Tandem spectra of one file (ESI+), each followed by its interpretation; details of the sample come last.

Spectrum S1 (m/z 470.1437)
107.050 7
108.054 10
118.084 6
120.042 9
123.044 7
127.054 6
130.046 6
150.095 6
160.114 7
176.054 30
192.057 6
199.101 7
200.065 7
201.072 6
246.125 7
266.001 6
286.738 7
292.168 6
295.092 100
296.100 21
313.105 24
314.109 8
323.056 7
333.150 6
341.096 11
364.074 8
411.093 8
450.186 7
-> Likely formula C20H19N7O7 ([M+H]+, ion C20H20N7O7+). This scan alone may not settle the call. Estimated probability 0.72. Elutes at 94 s.
Peak formulas, by exact mass: 107.050 = C7H7O+ | 108.054 = C5H6N3+ | 123.044 = C7H7O2+ | 127.054 = C10H7+ | 341.096 = C15H13N6O4+ | 411.093 = C19H15N4O7+ (loss of CH5N3)
Chance of each structure for C20H19N7O7 [M+H]+: N=c1nc(O)c2nc(CN(C=O)c3ccc(C(=O)NC(CCC(=O)O)C(=O)O)cc3)cnc2[nH]1: 0.15 | Nc1nc2ncc(CNc3ccc(C(=O)NC(CCC(=O)OC=O)C(=O)O)cc3)nc2c(=O)[nH]1: 0.04 | Nc1nc2ncc(CNc3ccc(C(=O)NC(CC(C=O)C(=O)O)C(=O)O)cc3)nc2c(=O)[nH]1: 0.03 | other: 0.78

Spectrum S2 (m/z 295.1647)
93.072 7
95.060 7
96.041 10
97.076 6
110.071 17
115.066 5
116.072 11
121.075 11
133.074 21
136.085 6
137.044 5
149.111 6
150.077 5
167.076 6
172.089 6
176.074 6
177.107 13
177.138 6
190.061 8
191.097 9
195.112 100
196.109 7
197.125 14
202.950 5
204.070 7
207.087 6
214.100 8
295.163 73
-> Tentative composition C15H23N2O4+. This scan alone may not settle the call. Estimated probability 0.68. Elutes at 119 s.
Peak formulas, by exact mass: 95.060 = C5H7N2+ | 97.076 = C5H9N2+ | 116.072 = C5H10NO2+ | 121.075 = C7H9N2+ | 133.074 = C8H9N2+ | 177.138 = C11H17N2+ | 195.112 = C10H15N2O2+ | 197.125 = C10H17N2O2+ (loss of C5H6O2) | 295.163 = C15H23N2O4+ (precursor)

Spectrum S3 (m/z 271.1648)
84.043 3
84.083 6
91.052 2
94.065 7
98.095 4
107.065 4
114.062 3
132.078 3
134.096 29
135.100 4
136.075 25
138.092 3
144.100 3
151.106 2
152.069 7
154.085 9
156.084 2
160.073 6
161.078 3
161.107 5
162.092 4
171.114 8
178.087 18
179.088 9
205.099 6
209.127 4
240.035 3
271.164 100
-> Tentative composition C13H23N2O4+. Estimated probability 0.69. Elutes at 95 s.
Peak formulas, by exact mass: 84.043 = C4H6NO+ | 91.052 = C7H7+ | 94.065 = C6H8N+ | 98.095 = C6H12N+ | 134.096 = C9H12N+ | 136.075 = C8H10NO+ | 138.092 = C8H12NO+ | 144.100 = C7H14NO2+ | 151.106 = C5H15N2O3+ | 152.069 = C8H10NO2+ | 154.085 = C8H12NO2+ | 160.073 = C10H10NO+ | 161.107 = C10H13N2+ | 162.092 = C10H12NO+ | 171.114 = C8H15N2O2+ | 178.087 = C10H12NO2+ (loss of C3H11NO2) | 205.099 = C11H13N2O2+ (loss of C2H10O2) | 209.127 = C11H17N2O2+ (loss of C2H6O2) | 271.164 = C13H23N2O4+ (precursor)

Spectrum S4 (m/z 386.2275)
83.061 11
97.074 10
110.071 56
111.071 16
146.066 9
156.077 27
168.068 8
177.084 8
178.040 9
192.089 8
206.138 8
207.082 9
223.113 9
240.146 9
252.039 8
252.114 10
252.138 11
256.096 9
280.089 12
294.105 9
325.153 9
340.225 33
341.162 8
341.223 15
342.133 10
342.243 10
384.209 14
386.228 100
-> Tentative composition C18H32N3O6+. This scan alone may not settle the call. Estimated probability 0.71. Elutes at 96 s.
Peak formulas, by exact mass: 83.061 = C4H7N2+ | 97.074 = C5H9N2+ | 110.071 = C5H8N3+ | 156.077 = C6H10N3O2+ | 177.084 = C6H13N2O4+ | 206.138 = C9H20NO4+ | 207.082 = C15H11O+ | 223.113 = C16H15O+ | 252.138 = C17H18NO+ | 340.225 = C17H30N3O4+ (loss of CH2O2) | 386.228 = C18H32N3O6+ (precursor)

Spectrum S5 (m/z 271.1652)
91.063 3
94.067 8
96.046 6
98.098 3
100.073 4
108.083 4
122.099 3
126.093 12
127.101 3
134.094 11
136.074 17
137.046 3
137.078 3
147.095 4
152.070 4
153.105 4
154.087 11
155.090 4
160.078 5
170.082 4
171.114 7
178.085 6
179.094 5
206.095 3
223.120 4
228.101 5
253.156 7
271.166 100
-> Tentative composition C13H23N2O4+. This scan alone may not settle the call. Estimated probability 0.62. Elutes at 93 s.
Peak formulas, by exact mass: 98.098 = C6H12N+ | 136.074 = C8H10NO+ | 152.070 = C8H10NO2+ | 154.087 = C8H12NO2+ | 170.082 = C8H12NO3+ | 171.114 = C8H15N2O2+ | 178.085 = C10H12NO2+ (loss of C3H11NO2) | 253.156 = C13H21N2O3+ (loss of H2O) | 271.166 = C13H23N2O4+ (precursor)

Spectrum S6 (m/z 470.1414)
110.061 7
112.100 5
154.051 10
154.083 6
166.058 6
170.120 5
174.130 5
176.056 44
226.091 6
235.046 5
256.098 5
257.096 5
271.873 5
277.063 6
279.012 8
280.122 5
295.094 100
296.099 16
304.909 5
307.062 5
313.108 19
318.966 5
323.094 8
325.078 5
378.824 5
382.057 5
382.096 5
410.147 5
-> [M+H]+ of C20H19N7O7; best candidate, uncertain: N=c1nc(O)c2nc(CN(C=O)c3ccc(C(=O)NC(CCC(=O)O)C(=O)O)cc3)cnc2[nH]1. Estimated probability 0.67. Elutes at 95 s.
Peak formulas, by exact mass: 110.061 = C6H8NO+ | 154.051 = C7H8NO3+ | 235.046 = C9H7N4O4+
Chance of each structure for C20H19N7O7 [M+H]+: N=c1nc(O)c2nc(CN(C=O)c3ccc(C(=O)NC(CCC(=O)O)C(=O)O)cc3)cnc2[nH]1: 0.67 | other: 0.33

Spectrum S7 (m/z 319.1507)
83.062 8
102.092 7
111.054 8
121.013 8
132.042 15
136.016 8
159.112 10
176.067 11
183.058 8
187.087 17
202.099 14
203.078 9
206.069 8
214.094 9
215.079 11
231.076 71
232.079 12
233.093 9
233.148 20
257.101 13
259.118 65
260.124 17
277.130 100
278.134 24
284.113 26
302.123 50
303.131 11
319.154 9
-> Tentative composition C14H19N6O3+. This scan alone may not settle the call. Estimated probability 0.69. Elutes at 120 s.
Peak formulas, by exact mass: 83.062 = C4H7N2+ | 102.092 = C5H12NO+ | 121.013 = C4HN4O+ | 159.112 = C7H15N2O2+ | 187.087 = C11H11N2O+ | 206.069 = C13H8N3+ | 231.076 = C12H11N2O3+ (loss of C2H8N4) | 233.093 = C12H13N2O3+ (loss of C2H6N4) | 257.101 = C13H13N4O2+ (loss of CH6N2O) | 259.118 = C13H15N4O2+ (loss of CH4N2O) | 277.130 = C13H17N4O3+ (loss of CH2N2) | 284.113 = C14H14N5O2+ (loss of H2O + NH3) | 302.123 = C14H16N5O3+ (loss of NH3)

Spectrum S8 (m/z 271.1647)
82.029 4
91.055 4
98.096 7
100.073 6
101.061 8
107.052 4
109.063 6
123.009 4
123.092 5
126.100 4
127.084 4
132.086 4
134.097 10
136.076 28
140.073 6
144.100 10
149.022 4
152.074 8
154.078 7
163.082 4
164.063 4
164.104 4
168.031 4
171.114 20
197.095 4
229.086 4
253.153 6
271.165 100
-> Candidate ion formulas, none certain: C13H23N2O4+ (62% of fragment height). Precursor loses H2O to 253.153. By mass alone: 123.092 C7H11N2+, 101.061 C5H9O2+, 98.096 C6H12N+, 82.029 C4H4NO+. Elutes at 118 s.

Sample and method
Species: Mus musculus
Instrument: impact
Sample: method: C18 RP-UHPLC, Bruker Maxis Impact, positive ESI; material: caecum tissue; extract: methanol-water (1:1); health: healthy
Project: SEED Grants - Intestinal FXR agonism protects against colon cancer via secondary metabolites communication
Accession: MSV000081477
